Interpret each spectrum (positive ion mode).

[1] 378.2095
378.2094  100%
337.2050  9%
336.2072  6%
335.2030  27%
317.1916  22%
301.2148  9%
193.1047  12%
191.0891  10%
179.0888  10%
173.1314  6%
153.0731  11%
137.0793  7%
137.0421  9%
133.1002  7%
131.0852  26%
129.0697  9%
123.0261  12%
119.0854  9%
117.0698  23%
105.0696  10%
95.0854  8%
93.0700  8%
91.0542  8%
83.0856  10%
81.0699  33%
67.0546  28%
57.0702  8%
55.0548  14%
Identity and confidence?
Tentative composition C21H32NO3S+. Retention 6.5 min.
Peak assignments: 55.0548 = C4H7+; 57.0702 = C4H9+; 67.0546 = C5H7+; 81.0699 = C6H9+; 83.0856 = C6H11+; 91.0542 = C7H7+; 93.0700 = C7H9+; 95.0854 = C7H11+; 105.0696 = C8H9+; 117.0698 = C9H9+; 119.0854 = C9H11+; 123.0261 = C7H7S+; 129.0697 = C10H9+; 131.0852 = C10H11+; 133.1002 = C10H13+; 137.0421 = C8H9S+; 153.0731 = C9H13S+; 173.1314 = C13H17+; 179.0888 = C11H15S+; 191.0891 = C12H15S+; 193.1047 = C12H17S+; 301.2148 = C20H29O2+ loss of CH3NOS; 335.2030 = C20H31O2S+ loss of HNCO; 378.2094 = precursor

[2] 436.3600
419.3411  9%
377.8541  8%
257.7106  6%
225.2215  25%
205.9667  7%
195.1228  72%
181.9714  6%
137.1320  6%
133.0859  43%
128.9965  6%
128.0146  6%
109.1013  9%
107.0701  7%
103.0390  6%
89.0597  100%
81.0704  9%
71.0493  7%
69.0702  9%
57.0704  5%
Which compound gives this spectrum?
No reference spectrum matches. No formula scored well. Low-mass fragments fit 137.1320 C10H17+, 133.0859 C6H13O3+, 109.1013 C8H13+, 107.0701 C4H11O3+, 103.0390 C4H7O3+, 89.0597 C4H9O2+, 81.0704 C6H9+, 71.0493 C4H7O+, 69.0702 C5H9+, 57.0704 C4H9+. Retention 6.3 min.

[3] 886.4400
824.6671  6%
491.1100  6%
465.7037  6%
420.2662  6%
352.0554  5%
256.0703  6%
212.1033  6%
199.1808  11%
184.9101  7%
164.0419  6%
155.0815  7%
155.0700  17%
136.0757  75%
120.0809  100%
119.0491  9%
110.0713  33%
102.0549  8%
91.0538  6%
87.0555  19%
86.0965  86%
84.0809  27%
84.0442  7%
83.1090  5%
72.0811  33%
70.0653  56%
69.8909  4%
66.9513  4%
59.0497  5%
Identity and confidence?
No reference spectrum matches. No formula scored well. Low-mass fragments fit 155.0815 C7H11N2O2+, 136.0757 C8H10NO+, 120.0809 C8H10N+, 110.0713 C5H8N3+, 102.0549 C4H8NO2+, 91.0538 C7H7+, 87.0555 C3H7N2O+, 86.0965 C5H12N+, 84.0809 C5H10N+, 84.0442 C4H6NO+, 72.0811 C4H10N+, 70.0653 C4H8N+. Retention 5.6 min.

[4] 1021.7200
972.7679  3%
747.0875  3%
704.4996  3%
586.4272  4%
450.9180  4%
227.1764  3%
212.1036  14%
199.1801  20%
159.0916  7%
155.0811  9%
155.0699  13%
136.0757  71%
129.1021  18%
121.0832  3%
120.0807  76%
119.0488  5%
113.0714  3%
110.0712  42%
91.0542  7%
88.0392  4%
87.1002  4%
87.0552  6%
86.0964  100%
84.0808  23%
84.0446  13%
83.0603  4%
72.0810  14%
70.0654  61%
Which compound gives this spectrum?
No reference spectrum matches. No formula scored well. Low-mass fragments fit 159.0916 C10H11N2+, 136.0757 C8H10NO+, 120.0807 C8H10N+, 110.0712 C5H8N3+, 91.0542 C7H7+, 87.0552 C3H7N2O+, 86.0964 C5H12N+, 84.0808 C5H10N+, 84.0446 C4H6NO+, 72.0810 C4H10N+, 70.0654 C4H8N+. Retention 5.7 min.

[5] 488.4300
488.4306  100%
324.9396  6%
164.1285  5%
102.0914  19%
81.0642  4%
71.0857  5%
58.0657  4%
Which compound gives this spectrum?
Tentative composition C28H58NO5+. Retention 6.6 min.
Peak assignments: 58.0657 = C3H8N+; 71.0857 = C5H11+; 102.0914 = C5H12NO+; 164.1285 = C7H18NO3+; 488.4306 = precursor
Chance of each structure for C28H57NO5 [M+H]+: CCCCCCCCCCCCCCCCOCCOCCOCCN(C)C(=O)OC(C)(C)C 0.22; CCCCCCCCCCCCCCCCCCN(CCCOCCO)CCOCCC(=O)O 0.05; something else 0.73

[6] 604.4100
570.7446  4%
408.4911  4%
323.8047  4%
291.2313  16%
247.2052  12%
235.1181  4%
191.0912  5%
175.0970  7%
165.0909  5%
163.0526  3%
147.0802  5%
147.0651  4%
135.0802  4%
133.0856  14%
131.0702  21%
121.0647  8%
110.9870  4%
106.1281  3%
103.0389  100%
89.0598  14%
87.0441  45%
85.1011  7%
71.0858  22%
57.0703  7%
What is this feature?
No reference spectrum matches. No formula scored well. Low-mass fragments fit 131.0702 C6H11O3+, 121.0647 C8H9O+, 103.0389 C4H7O3+, 89.0598 C4H9O2+, 87.0441 C4H7O2+, 85.1011 C6H13+, 71.0858 C5H11+, 57.0703 C4H9+. Retention 6.7 min.

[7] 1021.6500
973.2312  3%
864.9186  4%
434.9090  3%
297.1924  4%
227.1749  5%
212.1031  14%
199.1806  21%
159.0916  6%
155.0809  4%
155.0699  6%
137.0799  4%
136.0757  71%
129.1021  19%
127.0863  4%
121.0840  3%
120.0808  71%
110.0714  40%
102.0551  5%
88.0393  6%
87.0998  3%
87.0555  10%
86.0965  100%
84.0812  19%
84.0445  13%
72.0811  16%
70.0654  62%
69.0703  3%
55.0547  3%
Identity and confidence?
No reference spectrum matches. No formula scored well. Low-mass fragments fit 159.0916 C10H11N2+, 136.0757 C8H10NO+, 129.1021 C6H13N2O+, 120.0808 C8H10N+, 110.0714 C5H8N3+, 88.0393 C3H6NO2+, 87.0555 C3H7N2O+, 86.0965 C5H12N+, 84.0812 C5H10N+, 84.0445 C4H6NO+, 72.0811 C4H10N+, 70.0654 C4H8N+. Retention 5.7 min.

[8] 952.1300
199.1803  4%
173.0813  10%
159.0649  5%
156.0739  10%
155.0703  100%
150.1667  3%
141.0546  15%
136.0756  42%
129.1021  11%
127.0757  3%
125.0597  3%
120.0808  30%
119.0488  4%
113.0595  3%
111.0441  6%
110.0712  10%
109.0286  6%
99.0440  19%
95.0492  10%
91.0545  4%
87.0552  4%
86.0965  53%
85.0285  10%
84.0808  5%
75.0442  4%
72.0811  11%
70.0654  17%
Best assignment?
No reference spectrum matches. No formula scored well. Low-mass fragments fit 155.0703 C8H11O3+, 141.0546 C7H9O3+, 136.0756 C8H10NO+, 129.1021 C6H13N2O+, 120.0808 C8H10N+, 111.0441 C6H7O2+, 110.0712 C5H8N3+, 109.0286 C6H5O2+, 99.0440 C5H7O2+, 95.0492 C6H7O+, 86.0965 C5H12N+, 85.0285 C4H5O2+, 84.0808 C5H10N+, 72.0811 C4H10N+, 70.0654 C4H8N+. Retention 5.6 min.

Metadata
Organism or sample type: Homo sapiens
Acquired on: Q Exactive
Study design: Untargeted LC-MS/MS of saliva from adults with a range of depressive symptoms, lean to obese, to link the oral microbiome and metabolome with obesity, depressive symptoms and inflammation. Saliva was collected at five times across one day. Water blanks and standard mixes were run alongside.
Sample metadata: material: saliva; time: waking; extract: 80% methanol
Data set: SEED - Saliva Dataset
Accession: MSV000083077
